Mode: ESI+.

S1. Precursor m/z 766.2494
{70.065, 10} C4H8N+; {84.081, 8} C5H10N+; {86.097, 100} C5H12N+; {110.072, 14} C5H8N3+; {122.027, 8} C3H8NO2S+; {143.118, 25} C7H15N2O+; {172.072, 10} C6H10N3O3+; {184.072, 10} C7H10N3O3+; {185.056, 12}; {212.067, 10}; {235.111, 9}; {242.077, 8}; {281.087, 8}; {307.366, 7}; {362.310, 8}; {498.318, 8}; {537.283, 8}; {566.703, 9}
Annotation: Best ion formula, uncertain: C27H44N9O13S2+. A better scan would help confirm this. Confidence 0.72. Elutes at 0.6 min.

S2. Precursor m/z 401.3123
{70.065, 65} C4H8N+; {72.081, 26} C4H10N+; {84.045, 13} C4H6NO+; {84.081, 100} C5H10N+; {86.097, 49} C5H12N+; {101.071, 19} C4H9N2O+; {110.071, 27} C5H8N3+; {116.071, 10} C5H10NO2+; {129.102, 14}; {155.082, 9} C7H11N2O2+; {156.077, 17} C6H10N3O2+; {157.134, 15} C8H17N2O+; {183.149, 23} C10H19N2O+; {187.108, 8} C8H15N2O3+; {200.103, 21} C8H14N3O3+; {201.087, 14} C8H13N2O4+; {211.144, 13} C11H19N2O2+; {401.314, 23} precursor
Annotation: Best ion formula, uncertain: C20H41N4O4+. Confidence 0.74. Elutes at 0.6 min.

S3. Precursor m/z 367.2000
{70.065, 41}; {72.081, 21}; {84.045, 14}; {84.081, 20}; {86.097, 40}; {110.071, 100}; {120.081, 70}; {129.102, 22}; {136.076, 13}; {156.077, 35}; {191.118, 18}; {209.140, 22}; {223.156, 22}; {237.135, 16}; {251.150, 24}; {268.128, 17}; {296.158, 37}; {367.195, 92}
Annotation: Low-mass fragments fit 156.077 C6H10N3O2+, 136.076 C8H10NO+, 120.081 C8H10N+, 110.071 C5H8N3+, 86.097 C5H12N+, 84.081 C5H10N+, 84.045 C4H6NO+, 72.081 C4H10N+, 70.065 C4H8N+. Often a marker: 120.081 (phenylalanine immonium), 110.071 (histidine immonium), 86.097 (leucine or isoleucine immonium); isomers are possible. Elutes at 0.6 min.

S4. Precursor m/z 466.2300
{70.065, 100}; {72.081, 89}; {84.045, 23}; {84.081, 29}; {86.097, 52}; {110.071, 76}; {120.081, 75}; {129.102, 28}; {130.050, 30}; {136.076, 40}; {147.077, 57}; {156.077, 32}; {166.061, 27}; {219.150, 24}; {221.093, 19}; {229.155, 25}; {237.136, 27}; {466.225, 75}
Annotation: Low-mass fragments fit 156.077 C6H10N3O2+, 147.077 C5H11N2O3+, 136.076 C8H10NO+, 130.050 C5H8NO3+, 120.081 C8H10N+, 110.071 C5H8N3+, 86.097 C5H12N+, 84.081 C5H10N+, 84.045 C4H6NO+, 72.081 C4H10N+, 70.065 C4H8N+. Often a marker: 136.076 (tyrosine immonium), 120.081 (phenylalanine immonium), 110.071 (histidine immonium); isomers are possible. Formula candidates: C21H32N5O7+ 0.26. Elutes at 0.6 min.

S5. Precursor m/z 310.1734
{70.066, 19} C4H8N+; {72.081, 12} C4H10N+; {84.045, 9} C4H6NO+; {84.081, 16} C5H10N+; {86.097, 24} C5H12N+; {110.071, 12} C5H8N3+; {112.037, 4} C3H7NNaO2+; {116.071, 4} C5H10NO2+; {120.081, 11} C8H10N+; {129.102, 13}; {136.076, 13} C8H10NO+; {140.068, 16} C5H11NNaO2+; {150.053, 6} C6H9NNaO2+; {165.055, 5} C9H9O3+; {182.081, 5} C9H12NO3+; {211.106, 62} C8H16N2NaO3+ (loss of C5H9NO); {213.124, 9} C10H17N2O3+ (loss of C3H8NNaO); {310.174, 100} precursor
Annotation: C13H25N3NaO4+; most likely C13H25N3O4 as [M+Na]+. No structure assigned. Confidence 0.90. Elutes at 0.7 min.
Possible structures for C13H25N3O4 [M+Na]+ (probability): Gly-Ile-Val, CCC(C)C(NC(=O)CN)C(=O)NC(C(=O)O)C(C)C, p=0.13 | Gly-Leu-Val, CC(C)CC(NC(=O)CN)C(=O)NC(C(=O)O)C(C)C, p=0.04 | Ile-Gly-Val, CCC(C)C(N)C(=O)NCC(=O)NC(C(=O)O)C(C)C, p=0.03 | other, p=0.80

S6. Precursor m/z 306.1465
{70.065, 36} C4H8N+; {72.081, 67} C4H10N+; {84.045, 12} C4H6NO+; {84.081, 25} C5H10N+; {86.097, 48} C5H12N+; {104.053, 18}; {110.071, 24} C5H8N3+; {120.081, 100} C8H10N+; {129.102, 63}; {130.050, 29} C5H8NO3+; {130.065, 11} C9H8N+; {150.059, 32}; {157.097, 13} C7H13N2O2+; {159.077, 23} C6H11N2O3+; {159.092, 27} C10H11N2+; {187.071, 14} C7H11N2O4+; {249.124, 24} C13H17N2O3+ (loss of C2H3NO); {306.144, 12} precursor
Annotation: Best ion formula, uncertain: C15H20N3O4+. Confidence 0.64. Elutes at 0.7 min.

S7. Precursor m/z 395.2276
{70.065, 31} C4H8N+; {72.081, 21} C4H10N+; {84.045, 9} C4H6NO+; {84.081, 16} C5H10N+; {86.097, 25} C5H12N+; {110.072, 8} C5H8N3+; {116.071, 8} C5H10NO2+; {120.081, 77} C8H10N+; {121.084, 8}; {129.102, 15}; {151.048, 16}; {152.032, 16}; {165.103, 8} C9H13N2O+; {169.058, 31}; {267.169, 9}; {324.189, 20}; {350.205, 13}; {395.230, 100} precursor
Annotation: Best ion formula, uncertain: C19H31N4O5+. A better scan would help confirm this. Confidence 0.67. Elutes at 0.7 min.
Possible structures for C19H30N4O5 [M+H]+ (probability): FTK, CC(O)C(NC(=O)C(N)Cc1ccccc1)C(=O)NC(CCCCN)C(=O)O, p=0.07 | threonylphenylalanyllysine, CC(O)C(N)C(=O)NC(Cc1ccccc1)C(=O)NC(CCCCN)C(=O)O, p=0.03 | other, p=0.90

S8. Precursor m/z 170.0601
{55.055, 1}; {70.066, 2}; {72.045, 1}; {72.081, 19}; {86.097, 4}; {89.071, 2}; {115.054, 15} C9H7+ (loss of C2HNO); {128.951, 1}; {142.065, 19} C10H8N+ (loss of CO); {143.069, 1}; {143.118, 3}; {160.076, 1}; {170.060, 100} precursor
Annotation: The ion is C11H8NO+. Confidence 1.00. Elutes at 0.7 min.
Possible structures for C11H9NO2 [M+H-H2O]+ (probability): Indoleacrylic acid, O=C(O)C=Cc1c[nH]c2ccccc12, p=0.30 | 3-amino-2-naphthoic acid, Nc1cc2ccccc2cc1C(=O)O, p=0.12 | other, p=0.58

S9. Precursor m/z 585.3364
{70.065, 100} C4H8N+; {72.081, 13} C4H10N+; {84.081, 27} C5H10N+; {86.097, 30} C5H12N+; {110.072, 33} C5H8N3+; {112.087, 27} C5H10N3+; {127.087, 12} C6H11N2O+; {129.103, 24}; {155.082, 14} C7H11N2O2+; {157.108, 16} C6H13N4O+; {169.134, 23} C9H17N2O+; {211.156, 50} C10H19N4O+; {215.140, 14} C10H19N2O3+; {244.167, 12} C11H22N3O3+; {282.192, 12} C12H28NO6+; {299.219, 23} C13H27N6O2+; {371.205, 93} C15H27N6O5+; {585.337, 40} precursor
Annotation: C25H45N8O8+; most likely C25H44N8O8 as [M+H]+. No structure assigned. Likely class: Polypeptides. Confidence 0.82. Elutes at 0.7 min.

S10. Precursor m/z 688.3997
{70.066, 44} C4H8N+; {84.081, 7} C5H10N+; {86.097, 100} C5H12N+; {101.071, 9} C4H9N2O+; {102.055, 7} C4H8NO2+; {112.087, 5} C5H10N3+; {115.087, 7} C5H11N2O+; {129.102, 16}; {185.092, 8} C8H13N2O3+; {199.181, 28} C11H23N2O+; {203.103, 17}; {213.087, 8} C9H13N2O4+; {215.114, 15} C8H15N4O3+; {227.176, 10} C12H23N2O2+; {231.098, 7}; {232.138, 12}; {253.963, 4}; {688.402, 28} precursor
Annotation: C29H54N9O10+; most likely C29H53N9O10 as [M+H]+. No structure assigned. Confidence 0.80. Elutes at 0.7 min.

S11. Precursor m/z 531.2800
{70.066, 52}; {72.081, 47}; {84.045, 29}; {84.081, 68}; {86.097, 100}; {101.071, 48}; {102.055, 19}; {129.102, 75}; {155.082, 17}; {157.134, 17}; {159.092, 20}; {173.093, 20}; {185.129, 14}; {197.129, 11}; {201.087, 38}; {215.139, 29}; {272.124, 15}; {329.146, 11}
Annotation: Low-mass fragments fit 159.092 C10H11N2+, 157.134 C8H17N2O+, 155.082 C7H11N2O2+, 102.055 C4H8NO2+, 101.071 C4H9N2O+, 86.097 C5H12N+, 84.081 C5H10N+, 84.045 C4H6NO+, 72.081 C4H10N+, 70.066 C4H8N+. Often a marker: 159.092 (tryptophan immonium), 86.097 (leucine or isoleucine immonium), 84.081 (lysine or pipecolate immonium); isomers are possible. Elutes at 0.7 min.

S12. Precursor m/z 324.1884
{70.066, 19} C4H8N+; {72.081, 12} C4H10N+; {84.044, 8} C4H6NO+; {84.081, 14} C5H10N+; {86.097, 23} C5H12N+; {87.055, 5} C3H7N2O+; {110.071, 33} C5H8N3+; {112.037, 19} C3H7NNaO2+; {120.081, 38} C8H10N+; {129.102, 11}; {150.053, 8} C6H9NNaO2+; {159.077, 5} C6H11N2O3+; {164.068, 6} C7H11NNaO2+; {177.102, 7} C10H13N2O+; {207.113, 32} C11H15N2O2+; {251.151, 5}; {253.152, 17} C11H22N2NaO3+ (loss of C3H5NO); {324.190, 100} precursor
Annotation: Best ion formula, uncertain: C14H27N3NaO4+. Confidence 0.57. Elutes at 0.7 min.

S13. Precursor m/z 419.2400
{60.045, 13} C2H6NO+; {70.066, 44} C4H8N+; {72.081, 80} C4H10N+; {74.061, 11} C3H8NO+; {84.045, 15} C4H6NO+; {86.097, 100} C5H12N+; {87.055, 10} C3H7N2O+; {90.055, 13} C3H8NO2+; {102.055, 14} C4H8NO2+; {110.072, 13} C5H8N3+; {112.087, 10} C5H10N3+; {120.081, 14} C8H10N+; {129.102, 12}; {173.129, 55} C8H17N2O2+; {175.120, 13} C6H15N4O2+; {201.087, 40} C8H13N2O4+; {201.124, 20} C9H17N2O3+; {419.241, 37} precursor
Annotation: C20H31N6O4+; most likely C20H30N6O4 as [M+H]+. No structure assigned. A better scan would help confirm this. Confidence 0.85. Elutes at 0.7 min.
Possible structures for C20H30N6O4 [M+H]+ (probability): Pro-Arg-Phe, NC(N)=NCCCC(NC(=O)C1CCCN1)C(=O)NC(Cc1ccccc1)C(=O)O, p=0.16 | other, p=0.84

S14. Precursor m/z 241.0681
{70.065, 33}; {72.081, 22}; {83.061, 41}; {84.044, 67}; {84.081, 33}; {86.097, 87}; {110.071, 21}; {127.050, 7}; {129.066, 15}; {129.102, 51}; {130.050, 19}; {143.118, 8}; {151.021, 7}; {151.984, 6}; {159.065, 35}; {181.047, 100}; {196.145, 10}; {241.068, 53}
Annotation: Mass differences fit C2H4O2 to 181.047. Low-mass fragments fit 130.050 C5H8NO3+, 110.071 C5H8N3+, 84.044 C4H6NO+, 83.061 C4H7N2+, 70.065 C4H8N+. Often a marker: 110.071 (histidine immonium), 84.044 (glutamate or glutamine fragment), 70.065 (proline immonium); isomers are possible. Elutes at 0.7 min.

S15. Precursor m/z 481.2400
{70.066, 47} C4H8N+; {72.081, 18} C4H10N+; {84.045, 19} C4H6NO+; {84.081, 19} C5H10N+; {86.097, 43} C5H12N+; {102.055, 14} C4H8NO2+; {110.071, 39} C5H8N3+; {120.081, 72} C8H10N+; {129.103, 23}; {136.076, 34} C8H10NO+; {156.077, 11} C6H10N3O2+; {187.071, 16}; {191.118, 6} C11H15N2O+; {201.087, 12}; {249.125, 5}; {249.160, 17} C14H21N2O2+; {410.201, 18} C16H29N5NaO6+ (loss of C3H5NO); {481.239, 100} precursor
Annotation: Best ion formula, uncertain: C19H34N6NaO7+. This ion alone may not settle the call. Confidence 0.58. Elutes at 0.7 min.

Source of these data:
Organism: Mus musculus
MS platform: Q Exactive
Material: duodenum
Extract: methanol-water (1:1)
Method: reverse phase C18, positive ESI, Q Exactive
Project: ABX 3D Mouse Plates 1-16
MassIVE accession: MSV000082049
